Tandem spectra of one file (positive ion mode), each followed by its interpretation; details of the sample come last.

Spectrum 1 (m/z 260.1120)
130.049 100 C5H8NO3+
260.111 45 precursor
113.058 41 C6H9O2+
148.059 30 C5H10NO4+
242.101 24 C11H16NO5+ loss of H2O
95.049 12 C6H7O+
232.119 11 C10H18NO5+ loss of CO
96.043 11 C5H6NO+
177.954 10
224.091 9 C11H14NO4+ loss of 2 H2O
170.017 9
133.031 9
165.047 9
242.043 8
212.047 8
82.945 5
130.074 5
214.126 4
200.033 4
127.087 4
218.947 4
84.961 4
136.057 3
Interpretation: Likely formula C11H17NO6 ([M+H]+, ion C11H18NO6+). Confidence 0.77. Elutes at 0.6 min.

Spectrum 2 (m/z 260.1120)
112.039 100 C5H6NO2+
113.058 93 C6H9O2+
130.049 60 C5H8NO3+
95.049 48 C6H7O+
100.075 41 C5H10NO+
128.069 37 C6H10NO2+
70.065 25 C4H8N+
147.038 22
41.037 22 C3H5+
229.101 22
96.042 21
90.055 19 C3H8NO2+
138.014 17
172.061 15 C7H10NO4+ loss of C4H8O2
81.031 15
55.933 14
123.044 14 C7H7O2+
137.079 13 C5H13O4+
43.017 13 C2H3O+
67.052 12
84.080 10 C5H10N+
242.129 10
183.148 10
71.049 9 C4H7O+
118.920 9
136.922 8
148.060 7 C5H10NO4+
178.091 6
Interpretation: Ion formula probably C11H18NO6+. Confidence 0.79. Elutes at 0.6 min.

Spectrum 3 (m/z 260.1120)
112.038 100 C5H6NO2+
67.054 86 C5H7+
145.072 83
43.017 76 C2H3O+
55.935 68
69.033 68 C4H5O+
56.049 67 C3H6N+
84.082 64 C5H10N+
56.012 55 C2H2NO+
80.049 55 C5H6N+
82.065 55 C5H8N+
65.038 51 C5H5+
77.037 50 C6H5+
57.067 47
108.044 44 C6H6NO+
140.008 37
113.058 36 C6H9O2+
41.037 34 C3H5+
224.852 33
101.023 32 C4H5O3+
44.998 28 CHO2+
118.916 27
94.041 25
55.052 24
205.026 24
156.057 22
128.069 21 C6H10NO2+
100.957 19
Interpretation: Ion formula probably C11H18NO6+. Confidence 0.57. Elutes at 0.6 min.

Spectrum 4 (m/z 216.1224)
114.054 100 C5H8NO2+
84.043 86 C4H6NO+
198.067 48
142.048 41 C6H8NO3+ loss of C4H10O
170.065 41
70.065 24 C4H8N+
98.946 20
97.969 19
152.106 17 C9H14NO+ loss of CH2O2 + H2O
97.073 16
163.033 15
85.076 15
170.026 15
198.024 13
115.003 13 C4H3O4+
128.070 13 C6H10NO2+ loss of C4H8O2
44.048 13 C2H6N+
157.022 12
87.079 12 C5H11O+
96.046 12 C5H6NO+
41.037 11 C3H5+
152.072 11 C8H10NO2+ loss of C2H8O2
78.948 10
144.065 10 C6H10NO3+ loss of C4H8O
68.050 10 C4H6N+
124.028 8
114.089 8 C6H12NO+
126.089 7
Interpretation: Likely formula C10H17NO4 ([M+H]+, ion C10H18NO4+). Confidence 0.82. Elutes at 0.6 min.
Possible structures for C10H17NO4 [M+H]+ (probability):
  diethyl (3S,4R)-pyrrolidine-3,4-dicarboxylate, CCOC(=O)C1CNCC1C(=O)OCC (0.14)
  CCOC(=O)C(=CN(C)C)C(=O)OCC (0.05)
  something else (0.81)

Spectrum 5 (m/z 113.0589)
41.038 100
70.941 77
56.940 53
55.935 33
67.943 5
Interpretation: Ion formula probably C6H9O2+. Much of the strong signal is not assigned to this ion. Elutes at 0.7 min.

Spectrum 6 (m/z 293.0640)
117.069 100 C9H9+
115.053 50 C9H7+
91.054 45 C7H7+
105.033 42 C7H5O+
145.063 27 C10H9O+
173.059 26 C11H9O2+
136.074 20
77.038 13 C6H5+
201.054 9 C12H9O3+ loss of C2H4O4
84.044 7
56.049 7
79.053 6 C6H7+
175.074 6 C11H11O2+
129.071 5 C10H9+
41.038 5 C3H5+
70.065 5
97.078 5
147.042 5 C9H7O2+
43.017 5 C2H3O+
133.072 5
81.056 4
82.051 4
161.021 4 C9H5O3+
137.022 4 C7H5O3+
69.033 4 C4H5O+
119.048 4
164.032 3
144.057 3
Interpretation: Likely formula C14H12O7 ([M+H]+, ion C14H13O7+). This scan alone may not settle the call. Confidence 0.92. Elutes at 0.7 min.

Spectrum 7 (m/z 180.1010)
180.102 100 precursor
162.091 24 C10H12NO+ loss of H2O
134.097 17 C9H12N+ loss of CH2O2
78.985 12
106.063 11 C7H8N+ loss of C3H6O2
138.052 9
144.078 9
120.080 8 C8H10N+ loss of C2H4O2
70.028 6 C3H4NO+
69.069 6 C5H9+
123.963 6
119.072 5
81.035 5 C5H5O+ loss of C5H9NO
121.061 5
147.068 5
133.051 4
151.906 4
97.989 4
65.038 3 C5H5+
41.039 3 C3H5+
56.044 3
81.072 2
109.052 2
117.073 2
82.064 2 C5H8N+ loss of C5H6O2
157.078 2
98.960 2
133.091 1
Interpretation: Likely formula C10H13NO2 ([M+H]+, ion C10H14NO2+). Confidence 0.84. Elutes at 0.7 min.

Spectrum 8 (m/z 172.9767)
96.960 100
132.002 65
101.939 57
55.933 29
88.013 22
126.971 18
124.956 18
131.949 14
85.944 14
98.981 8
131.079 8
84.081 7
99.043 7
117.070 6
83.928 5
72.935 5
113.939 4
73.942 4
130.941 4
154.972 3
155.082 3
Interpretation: Likely inorganic or metal-containing ion. Confidence 0.80. Elutes at 0.7 min.

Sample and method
Organism or sample type: Penicillium atrosanguineum
MS platform: 6545 Q-TOF LC/MS
This injection: genotype: wild type; strain: 34669; medium: MEA-OX; extract: methanol 1:1; time: 11 days
Title: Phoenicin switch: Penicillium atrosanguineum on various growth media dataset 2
